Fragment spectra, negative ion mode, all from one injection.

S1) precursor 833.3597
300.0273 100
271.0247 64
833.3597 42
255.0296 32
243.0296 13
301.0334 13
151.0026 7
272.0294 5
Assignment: Likely formula C42H58O17 ([M-H]-, ion C42H57O17-). Energy setting: 27.5.
Fragment ions: 833.3597: precursor | 300.0273: C15H8O7-• | 243.0296: C13H7O5-

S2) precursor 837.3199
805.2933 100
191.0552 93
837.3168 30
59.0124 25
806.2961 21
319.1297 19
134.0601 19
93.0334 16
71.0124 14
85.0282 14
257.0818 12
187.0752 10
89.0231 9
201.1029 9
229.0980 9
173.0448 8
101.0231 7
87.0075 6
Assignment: Likely Ep-PxB-2, COC(=O)C1C(=O)c2c([nH]c(Cc3[nH]c(C=O)c(C)c3CCOC3OC(CO)C(O)C(O)C3O)c2C)C1c1[nH]c(C=C2NC(=O)C(C(O)CO)=C2C)c(C)c1CCC(=O)O or a close isomer (C41H50N4O15, [M-H]-). Energy setting: 27.5.
Structure candidates for C41H50N4O15 [M-H]-, most likely first: Ep-PxB-2, COC(=O)C1C(=O)c2c([nH]c(Cc3[nH]c(C=O)c(C)c3CCOC3OC(CO)C(O)C(O)C3O)c2C)C1c1[nH]c(C=C2NC(=O)C(C(O)CO)=C2C)c(C)c1CCC(=O)O, p=70% | not listed, p=30%
Fragment ions: 837.3168: precursor | 805.2933: C40H45N4O14- | 257.0818: C15H13O4- | 229.0980: C13H13N2O2- | 201.1029: C12H13N2O- | 134.0601: C6H6N4-• | 93.0334: C4H3N3-•

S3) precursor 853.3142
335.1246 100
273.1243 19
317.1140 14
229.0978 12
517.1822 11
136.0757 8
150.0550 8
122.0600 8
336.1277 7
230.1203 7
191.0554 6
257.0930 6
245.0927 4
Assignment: Ion formula probably C41H49N4O16-. Energy setting: 27.5.

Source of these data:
Source given for the study: Hydrangea macrophylla
MS platform: Q Exactive
Dataset: Reference metabolome of Hydrangea macrophylla, several tissues, redundant spectra removed
